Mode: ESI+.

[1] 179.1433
strong (>30%): 56.9654 58.0657 67.0546 [C5H7+] 81.0702 [C6H9+ (loss of C6H10O)] 91.0544 [C7H7+ (loss of C5H12O)] 95.0857 [C7H11+ (loss of C5H8O)] 119.0493 119.0857 [C9H11+ (loss of C3H8O)] 133.1013 [C10H13+ (loss of C2H6O)] 147.0442 161.1326 [C12H17+ (loss of H2O)] 179.1430 [C12H19O+ precursor]
medium (5-30%): 59.0497 [C3H7O+] 79.0546 [C6H7+] 105.0337 105.0698 [C8H9+ (loss of C4H10O)] 109.1015 [C8H13+ (loss of C4H6O)] 161.0961
Result: Composition C12H19O+; not identified further. (p = 1.00). Elutes at 316 s.

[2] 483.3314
strong (>30%): 67.0547 [C5H7+] 81.0701 [C6H9+] 95.0856 [C7H11+] 97.1013 [C7H13+] 107.0857 [C8H11+] 109.1014 [C8H13+] 125.0962 [C8H13O+] 189.1124 [C9H17O4+] 277.2161 [C18H29O2+] 293.2106 [C18H29O3+]
medium (5-30%): 55.0548 [C4H7+] 71.0859 [C5H11+] 83.0857 [C6H11+] 93.0700 [C7H9+] 121.1013 [C9H13+] 135.1169 [C10H15+] 171.1017 [C9H15O3+] 315.1955
Result: Best ion formula, uncertain: C27H47O7+. The call may need more than this one scan. (p = 0.63). Elutes at 319 s.

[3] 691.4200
strong (>30%): 55.0548 [C4H7+] 67.0546 [C5H7+] 69.0703 [C5H9+] 81.0701 [C6H9+] 93.0700 [C7H9+] 95.0856 [C7H11+] 97.1014 [C7H13+] 107.0857 [C8H11+] 109.1013 [C8H13+] 121.1012 [C9H13+] 125.0965 [C8H13O+] 133.1011 [C10H13+] 147.1169 [C11H15+] 189.1115 [C9H17O4+] 227.1260 [C10H20NaO4+] 301.2147 357.2037 373.1999
Result: Best ion formula, uncertain: C40H60NaO8+. This scan alone may not settle the call. (p = 0.63). Elutes at 318 s.

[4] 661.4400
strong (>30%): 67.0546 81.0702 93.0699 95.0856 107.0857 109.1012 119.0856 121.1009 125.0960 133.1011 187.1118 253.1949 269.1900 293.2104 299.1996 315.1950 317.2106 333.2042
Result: By mass alone: 133.1011 C10H13+, 121.1009 C9H13+, 119.0856 C9H11+, 109.1012 C8H13+, 107.0857 C8H11+, 95.0856 C7H11+, 93.0699 C7H9+, 81.0702 C6H9+, 67.0546 C5H7+. Tentative formulas, best first: C42H62O4P+ (100% of fragment height). Elutes at 328 s.

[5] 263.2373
strong (>30%): 67.0547 [C5H7+] 81.0701 [C6H9+] 95.0856 [C7H11+] 109.1014 [C8H13+] 245.2266 [C18H29+ (loss of H2O)] 263.2369 [C18H31O+ precursor]
medium (5-30%): 57.0705 [C4H9+] 93.0701 [C7H9+] 105.0699 [C8H9+] 107.0856 [C8H11+] 119.0858 [C9H11+] 121.1013 [C9H13+] 123.1169 [C9H15+] 133.1015 [C10H13+] 135.1168 [C10H15+] 147.1169 [C11H15+] 149.1328 [C11H17+] 161.1326 [C12H17+]
Result: Composition C18H31O+; not identified further. Class: Fatty Acyls. (p = 1.00). Elutes at 317 s.

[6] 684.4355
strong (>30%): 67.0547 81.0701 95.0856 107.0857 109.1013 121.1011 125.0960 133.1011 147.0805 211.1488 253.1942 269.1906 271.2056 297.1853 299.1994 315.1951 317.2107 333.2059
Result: By mass alone: 133.1011 C10H13+, 121.1011 C9H13+, 109.1013 C8H13+, 107.0857 C8H11+, 95.0856 C7H11+, 81.0701 C6H9+, 67.0547 C5H7+. Elutes at 321 s.

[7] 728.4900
strong (>30%): 67.0546 [C5H7+] 81.0701 [C6H9+] 83.0856 [C6H11+] 93.0699 [C7H9+] 95.0856 [C7H11+] 97.1012 [C7H13+] 109.1012 [C8H13+] 125.0961 [C8H13O+] 189.1121 [C9H17O4+] 227.1279 [C12H19O4+] 399.2377 [C21H35O7+]
medium (5-30%): 55.0547 [C4H7+] 79.0545 [C6H7+] 107.0855 [C8H11+] 119.0857 [C9H11+] 121.1010 [C9H13+] 123.0804 [C8H11O+] 277.2163 [C18H29O2+]
Result: Ion C39H70NO11+, likely [M+NH4]+ of C39H66O11; structure open. (p = 0.86). Elutes at 327 s.

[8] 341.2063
strong (>30%): 341.2066 [C20H30NaO3+ precursor]
medium (5-30%): 81.0700 [C6H9+] 95.0856 [C7H11+] 109.1013 [C8H13+] 133.1012 [C10H13+] 159.1169 [C12H15+] 173.1325 [C13H17+] 301.2154
weak (<5%): 67.0546 [C5H7+] 69.0703 [C5H9+] 93.0702 [C7H9+] 107.0856 [C8H11+] 121.1013 [C9H13+] 131.0854 [C10H11+] 139.1117 [C9H15O+] 147.1173 [C11H15+] 255.2106 [C19H27+ (loss of CH3NaO3)] 293.2105
Result: Best ion formula, uncertain: C20H30NaO3+. This ion alone may not settle the call. (p = 0.53). Elutes at 324 s.

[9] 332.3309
strong (>30%): 91.0543 [C7H7+] 332.3309 [C23H42N+ precursor]
medium (5-30%): 58.0656 [C3H8N+] 83.0856 [C6H11+] 149.0962 177.0547 240.2686 [C16H34N+ (loss of C7H8)] 241.2718 271.2053
weak (<5%): 69.0702 [C5H9+] 109.1012 [C8H13+] 123.1169 [C9H15+] 145.0283 253.1951 255.2104 269.1899 272.2084 287.1999
Result: [M]+ of C23H42N; a weak lead is Benzyl-dimethyl-tetradecylammonium, CCCCCCCCCCCCCC[N+](C)(C)Cc1ccccc1 or something close to it. Class: Benzene and substituted derivatives. (p = 0.56). Elutes at 327 s.
Chance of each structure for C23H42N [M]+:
- Benzyl-dimethyl-tetradecylammonium, CCCCCCCCCCCCCC[N+](C)(C)Cc1ccccc1 0.56
- something else 0.44

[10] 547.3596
strong (>30%): 95.0856 [C7H11+] 547.3625 [C30H52NaO7+ precursor]
medium (5-30%): 59.0609 67.0547 [C5H7+] 69.0702 [C5H9+] 79.0546 [C6H7+] 81.0701 [C6H9+] 83.0857 [C6H11+] 91.0546 [C7H7+] 93.0698 [C7H9+] 97.1011 [C7H13+] 107.0858 [C8H11+] 109.1013 [C8H13+] 119.0855 [C9H11+] 125.0963 [C8H13O+] 133.1012 [C10H13+] 195.0990 [C9H16NaO3+] 343.2231 [C20H32NaO3+]
Result: Ion C30H52NaO7+, likely [M+Na]+ of C30H52O7; structure open. This scan alone may not settle the call. (p = 0.83). Elutes at 328 s.

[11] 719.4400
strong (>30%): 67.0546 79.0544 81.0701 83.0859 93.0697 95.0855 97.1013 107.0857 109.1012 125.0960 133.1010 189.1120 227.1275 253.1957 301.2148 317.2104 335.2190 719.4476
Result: By mass alone: 133.1010 C10H13+, 109.1012 C8H13+, 107.0857 C8H11+, 97.1013 C7H13+, 95.0855 C7H11+, 93.0697 C7H9+, 83.0859 C6H11+, 81.0701 C6H9+, 79.0544 C6H7+, 67.0546 C5H7+. Tentative formulas, best first: C40H63O11+ (96% of fragment height). Elutes at 326 s.

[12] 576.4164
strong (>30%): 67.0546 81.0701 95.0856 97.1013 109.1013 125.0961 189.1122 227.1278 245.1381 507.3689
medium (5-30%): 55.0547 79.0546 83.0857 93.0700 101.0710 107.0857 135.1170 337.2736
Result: By mass alone: 135.1170 C10H15+, 109.1013 C8H13+, 107.0857 C8H11+, 101.0710 C4H9N2O+, 97.1013 C7H13+, 95.0856 C7H11+, 93.0700 C7H9+, 83.0857 C6H11+, 81.0701 C6H9+, 79.0546 C6H7+, 67.0546 C5H7+, 55.0547 C4H7+. Elutes at 326 s.

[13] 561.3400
strong (>30%): 227.1280 [C12H19O4+] 245.1382 [C12H21O5+] 561.3400 [C30H50NaO8+ precursor]
medium (5-30%): 67.0546 [C5H7+] 81.0701 [C6H9+] 83.0857 [C6H11+] 93.0700 [C7H9+] 95.0857 [C7H11+] 97.1012 [C7H13+] 107.0856 [C8H11+] 109.1013 [C8H13+] 125.0961 [C8H13O+] 189.1121 [C9H17O4+] 229.1440 [C12H21O4+] 246.1420 333.2030 [C18H30NaO4+] 337.2732 507.3684
Result: Best ion formula, uncertain: C30H50NaO8+. This ion alone may not settle the call. (p = 0.74). Elutes at 322 s.

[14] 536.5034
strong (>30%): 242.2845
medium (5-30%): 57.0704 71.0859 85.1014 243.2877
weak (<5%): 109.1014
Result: Tentative formulas, best first: C34H66NO3+ (88% of fragment height). The first would be C34H65NO3 as [M+H]+. Assuming C34H66NO3+: main product ions: 242.2845 C16H36N+, 85.1014 C6H13+, 71.0859 C5H11+, 57.0704 C4H9+. Elutes at 317 s.

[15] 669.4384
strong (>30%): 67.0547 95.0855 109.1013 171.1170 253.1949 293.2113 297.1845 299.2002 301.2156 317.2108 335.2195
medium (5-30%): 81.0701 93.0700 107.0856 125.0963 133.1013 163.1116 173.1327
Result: By mass alone: 173.1327 C13H17+, 171.1170 C13H15+, 133.1013 C10H13+, 109.1013 C8H13+, 107.0856 C8H11+, 95.0855 C7H11+, 93.0700 C7H9+, 81.0701 C6H9+, 67.0547 C5H7+. Tentative formulas, best first: C40H61O8+ (96% of fragment height). Elutes at 322 s.

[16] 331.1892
strong (>30%): 141.1275 [C9H17O+] 203.1068 [C13H15O2+] 331.1902 [C20H27O4+ precursor]
medium (5-30%): 57.0705 [C4H9+] 67.0547 [C5H7+] 71.0859 [C5H11+] 81.0701 [C6H9+] 91.0543 [C7H7+] 93.0700 [C7H9+] 95.0856 [C7H11+] 107.0856 [C8H11+] 109.1012 [C8H13+] 204.1106 240.2687 243.1384 [C16H19O2+ (loss of C4H8O2)] 285.1850 [C19H25O2+ (loss of CH2O2)]
weak (<5%): 83.0857 [C6H11+] 121.1012 [C9H13+]
Result: Best ion formula, uncertain: C20H27O4+. (p = 0.83). Elutes at 316 s.

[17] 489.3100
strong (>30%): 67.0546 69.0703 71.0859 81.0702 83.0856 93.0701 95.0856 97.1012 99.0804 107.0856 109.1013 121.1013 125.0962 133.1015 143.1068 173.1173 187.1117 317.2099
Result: By mass alone: 133.1015 C10H13+, 121.1013 C9H13+, 109.1013 C8H13+, 107.0856 C8H11+, 97.1012 C7H13+, 95.0856 C7H11+, 93.0701 C7H9+, 83.0856 C6H11+, 81.0702 C6H9+, 71.0859 C5H11+, 69.0703 C5H9+, 67.0546 C5H7+. Tentative formulas, best first: C31H41N2O3+ (100% of fragment height). Elutes at 320 s.

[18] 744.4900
strong (>30%): 67.0547 [C5H7+] 97.1013 [C7H13+] 109.1013 [C8H13+] 125.0962 [C8H13O+] 189.1124 [C9H17O4+] 227.1281 [C12H19O4+]
medium (5-30%): 55.0548 [C4H7+] 79.0545 [C6H7+] 81.0702 [C6H9+] 83.0858 [C6H11+] 93.0701 [C7H9+] 95.0857 [C7H11+] 107.0857 [C8H11+] 119.0855 [C9H11+] 277.2159 [C18H29O2+] 397.2211 [C21H33O7+] 399.2409 [C24H33NO4+•] 415.2307 [C21H35O8+]
Result: Best ion formula, uncertain: C39H70NO12+. (p = 0.60). Elutes at 320 s.

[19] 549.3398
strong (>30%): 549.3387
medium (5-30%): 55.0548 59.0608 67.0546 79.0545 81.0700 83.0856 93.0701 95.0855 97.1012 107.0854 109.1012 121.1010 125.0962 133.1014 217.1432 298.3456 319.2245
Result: By mass alone: 133.1014 C10H13+, 121.1010 C9H13+, 109.1012 C8H13+, 107.0854 C8H11+, 97.1012 C7H13+, 95.0855 C7H11+, 93.0701 C7H9+, 83.0856 C6H11+, 81.0700 C6H9+, 79.0545 C6H7+, 67.0546 C5H7+, 59.0608 C2H7N2+, 55.0548 C4H7+. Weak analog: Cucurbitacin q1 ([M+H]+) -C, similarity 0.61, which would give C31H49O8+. Elutes at 325 s.

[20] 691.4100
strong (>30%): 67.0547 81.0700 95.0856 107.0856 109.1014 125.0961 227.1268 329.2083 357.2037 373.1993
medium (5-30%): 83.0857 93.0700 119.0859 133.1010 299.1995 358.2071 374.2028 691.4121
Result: By mass alone: 133.1010 C10H13+, 119.0859 C9H11+, 109.1014 C8H13+, 107.0856 C8H11+, 95.0856 C7H11+, 93.0700 C7H9+, 83.0857 C6H11+, 81.0700 C6H9+, 67.0547 C5H7+. Elutes at 324 s.

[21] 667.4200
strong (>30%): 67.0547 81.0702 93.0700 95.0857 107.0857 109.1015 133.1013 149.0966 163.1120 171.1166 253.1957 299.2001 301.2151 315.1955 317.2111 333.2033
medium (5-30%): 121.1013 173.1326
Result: By mass alone: 173.1326 C13H17+, 171.1166 C13H15+, 133.1013 C10H13+, 121.1013 C9H13+, 109.1015 C8H13+, 107.0857 C8H11+, 95.0857 C7H11+, 93.0700 C7H9+, 81.0702 C6H9+, 67.0547 C5H7+. Tentative formulas, best first: C40H59O8+ (95% of fragment height). Elutes at 319 s.

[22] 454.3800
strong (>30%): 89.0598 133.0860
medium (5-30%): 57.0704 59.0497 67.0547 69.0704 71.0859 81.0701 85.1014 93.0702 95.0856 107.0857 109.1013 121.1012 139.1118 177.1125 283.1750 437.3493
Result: By mass alone: 121.1012 C9H13+, 109.1013 C8H13+, 107.0857 C8H11+, 95.0856 C7H11+, 93.0702 C7H9+, 89.0598 C4H9O2+, 85.1014 C6H13+, 81.0701 C6H9+, 71.0859 C5H11+, 69.0704 C5H9+, 67.0547 C5H7+, 59.0497 C3H7O+, 57.0704 C4H9+. Elutes at 322 s.

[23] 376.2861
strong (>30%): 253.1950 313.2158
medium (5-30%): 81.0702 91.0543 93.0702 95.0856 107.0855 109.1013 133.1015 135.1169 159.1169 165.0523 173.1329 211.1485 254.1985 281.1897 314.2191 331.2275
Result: Ion C23H38NO3+, likely [M+NH4]+ of C23H34O3; structure open. Elutes at 320 s.

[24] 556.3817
strong (>30%): 59.0496 [C3H7O+] 67.0546 [C5H7+] 81.0701 [C6H9+] 95.0856 [C7H11+] 109.1013 [C8H13+] 229.1435 [C12H21O4+] 293.2107 [C18H29O3+]
medium (5-30%): 71.0859 [C5H11+] 93.0701 [C7H9+] 97.1013 [C7H13+] 99.0805 [C6H11O+] 107.0857 [C8H11+] 125.0961 [C8H13O+] 173.1173 [C9H17O3+] 227.1067 [C15H15O2+] 227.1281 [C12H19O4+] 294.2145 521.3489 [C30H49O7+ (loss of H2O + NH3)]
Result: Ion C30H54NO8+, likely [M+NH4]+ of C30H50O8; structure open. (p = 0.75). Elutes at 321 s.

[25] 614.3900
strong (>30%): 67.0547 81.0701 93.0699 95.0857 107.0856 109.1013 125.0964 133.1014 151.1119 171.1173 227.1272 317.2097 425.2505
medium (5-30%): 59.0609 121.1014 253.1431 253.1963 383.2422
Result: By mass alone: 171.1173 C13H15+, 133.1014 C10H13+, 121.1014 C9H13+, 109.1013 C8H13+, 107.0856 C8H11+, 95.0857 C7H11+, 93.0699 C7H9+, 81.0701 C6H9+, 67.0547 C5H7+, 59.0609 C2H7N2+. Tentative formulas, best first: C32H56NO10+ (96% of fragment height). Elutes at 318 s.

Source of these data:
Mass spectrometer: Q Exactive
Run type: medium control
Material: bedding
Title: ONR RatStudy
